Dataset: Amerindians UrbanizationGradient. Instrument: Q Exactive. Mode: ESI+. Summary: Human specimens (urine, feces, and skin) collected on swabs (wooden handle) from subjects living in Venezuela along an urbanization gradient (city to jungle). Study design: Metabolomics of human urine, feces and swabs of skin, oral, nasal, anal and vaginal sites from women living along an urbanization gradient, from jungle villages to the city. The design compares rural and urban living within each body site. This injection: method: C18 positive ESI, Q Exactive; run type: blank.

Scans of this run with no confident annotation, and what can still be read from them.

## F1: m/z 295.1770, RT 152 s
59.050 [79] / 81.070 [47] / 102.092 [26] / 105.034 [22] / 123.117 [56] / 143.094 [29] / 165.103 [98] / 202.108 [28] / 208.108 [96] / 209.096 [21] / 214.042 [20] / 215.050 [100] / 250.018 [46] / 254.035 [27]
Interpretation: By mass alone: 165.103 C9H13N2O+, 123.117 C9H15+, 102.092 C5H12NO+, 81.070 C6H9+, 59.050 C3H7O+.

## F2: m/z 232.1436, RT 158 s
56.050 [28] = C3H6N+ / 58.066 [21] = C3H8N+ / 72.081 [28] = C4H10N+ / 81.070 [24] = C6H9+ / 85.029 [26] / 93.070 [12] = C7H9+ / 95.085 [33] = C7H11+ / 98.084 [41] / 111.092 [64] = C6H11N2+ / 113.107 [100] = C6H13N2+ / 135.117 [27] = C10H15+ / 186.092 [31] = C12H12NO+ / 208.956 [11] / 232.145 [25] = precursor
Interpretation: Tentatively Aminopyrine, Cc1c(N(C)C)c(=O)n(-c2ccccc2)n1C or a related isomer (C13H17N3O, [M+H]+).
Chance of each structure for C13H17N3O [M+H]+: Aminopyrine, Cc1c(N(C)C)c(=O)n(-c2ccccc2)n1C: 45% | other: 55%

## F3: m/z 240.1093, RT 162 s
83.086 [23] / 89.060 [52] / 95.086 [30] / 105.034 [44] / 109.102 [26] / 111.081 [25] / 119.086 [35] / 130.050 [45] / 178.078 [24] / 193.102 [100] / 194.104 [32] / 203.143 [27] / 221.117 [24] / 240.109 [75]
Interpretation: By mass alone: 119.086 C9H11+, 111.081 C7H11O+, 109.102 C8H13+, 95.086 C7H11+, 89.060 C4H9O2+, 83.086 C6H11+.

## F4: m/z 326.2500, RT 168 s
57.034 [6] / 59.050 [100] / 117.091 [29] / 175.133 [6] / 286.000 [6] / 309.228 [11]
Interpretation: By mass alone: 117.091 C6H13O2+, 59.050 C3H7O+, 57.034 C3H5O+.

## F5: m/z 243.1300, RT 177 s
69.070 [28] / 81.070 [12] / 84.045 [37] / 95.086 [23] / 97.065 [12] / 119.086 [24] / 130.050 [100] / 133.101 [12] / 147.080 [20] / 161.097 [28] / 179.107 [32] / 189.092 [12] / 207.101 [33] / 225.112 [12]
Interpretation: By mass alone: 69.070 C5H9+.

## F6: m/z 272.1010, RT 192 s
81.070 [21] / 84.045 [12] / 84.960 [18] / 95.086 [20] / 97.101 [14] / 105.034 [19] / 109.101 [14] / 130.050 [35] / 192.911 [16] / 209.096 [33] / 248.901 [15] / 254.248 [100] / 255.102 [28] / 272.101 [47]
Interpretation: By mass alone: 130.050 C5H8NO3+, 109.101 C8H13+, 97.101 C7H13+, 95.086 C7H11+, 84.045 C4H6NO+, 81.070 C6H9+.

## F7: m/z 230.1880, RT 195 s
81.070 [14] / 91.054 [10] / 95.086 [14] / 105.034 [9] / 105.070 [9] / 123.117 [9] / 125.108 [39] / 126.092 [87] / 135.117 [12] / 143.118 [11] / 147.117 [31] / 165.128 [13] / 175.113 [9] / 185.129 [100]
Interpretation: By mass alone: 143.118 C7H15N2O+, 135.117 C10H15+, 126.092 C7H12NO+, 125.108 C7H13N2+, 123.117 C9H15+, 95.086 C7H11+, 81.070 C6H9+.

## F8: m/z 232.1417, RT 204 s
56.050 [27] = C3H6N+ / 58.066 [19] = C3H8N+ / 70.066 [23] = C4H8N+ / 72.081 [23] = C4H10N+ / 85.029 [27] / 95.086 [28] = C7H11+ / 97.076 [11] = C5H9N2+ / 98.084 [41] / 109.101 [10] = C8H13+ / 111.092 [64] = C6H11N2+ / 113.107 [100] = C6H13N2+ / 135.117 [27] = C10H15+ / 186.092 [30] = C12H12NO+ / 232.145 [11] = precursor
Interpretation: [M+H]+ of C13H17N3O; probably Aminopyrine, Cc1c(N(C)C)c(=O)n(-c2ccccc2)n1C or a near isomer.
Chance of each structure for C13H17N3O [M+H]+: Aminopyrine, Cc1c(N(C)C)c(=O)n(-c2ccccc2)n1C: 15% | other: 85%

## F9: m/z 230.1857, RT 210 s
81.070 [23] = C6H9+ / 83.086 [13] = C6H11+ / 91.054 [15] = C7H7+ / 93.070 [15] = C7H9+ / 95.086 [19] = C7H11+ / 107.086 [14] = C8H11+ / 119.086 [12] = C9H11+ / 125.108 [41] = C7H13N2+ / 126.092 [96] = C7H12NO+ / 143.118 [16] = C7H15N2O+ / 147.117 [38] / 149.096 [17] / 165.128 [14] / 185.129 [100] = C9H17N2O2+
Interpretation: Ion formula probably C11H24N3O2+. This spectrum alone may not be enough to confirm it.

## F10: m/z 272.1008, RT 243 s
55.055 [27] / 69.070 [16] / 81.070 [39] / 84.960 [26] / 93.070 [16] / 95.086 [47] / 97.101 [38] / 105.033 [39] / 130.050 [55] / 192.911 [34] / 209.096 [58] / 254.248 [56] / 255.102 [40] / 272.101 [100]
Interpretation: By mass alone: 130.050 C5H8NO3+, 97.101 C7H13+, 95.086 C7H11+, 93.070 C7H9+, 81.070 C6H9+, 69.070 C5H9+, 55.055 C4H7+.

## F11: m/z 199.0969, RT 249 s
74.097 [100] / 93.070 [60] = C7H9+ / 100.076 [31] / 107.086 [29] = C8H11+ / 117.070 [23] = C9H9+ / 125.003 [45] / 128.951 [71] / 135.081 [90] = C9H11O+ / 135.945 [20] / 146.962 [52] / 153.091 [63] = C9H13O2+ / 158.961 [25] / 163.076 [47] = C10H11O2+ / 181.086 [39] = C10H13O3+
Interpretation: Ion C10H15O4+, likely [M+H]+ of C10H14O4; structure open.

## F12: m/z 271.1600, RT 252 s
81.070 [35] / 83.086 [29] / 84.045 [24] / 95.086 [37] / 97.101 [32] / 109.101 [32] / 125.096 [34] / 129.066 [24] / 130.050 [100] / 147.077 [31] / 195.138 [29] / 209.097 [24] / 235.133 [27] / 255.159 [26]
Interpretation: By mass alone: 84.045 C4H6NO+.

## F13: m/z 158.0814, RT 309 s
55.055 [31] = C4H7+ / 69.070 [8] = C5H9+ / 70.066 [8] = C4H8N+ / 83.049 [100] = C5H7O+ / 83.086 [7] = C6H11+ / 97.065 [8] = C6H9O+ / 98.060 [9] = C5H8NO+ / 112.076 [12] = C6H10NO+ / 115.964 [12] / 117.960 [15] / 129.070 [6] / 131.086 [7] / 135.970 [7] / 140.071 [5] = C7H10NO2+
Interpretation: Ion C7H12NO3+, likely [M+H]+ of C7H11NO3; structure open.
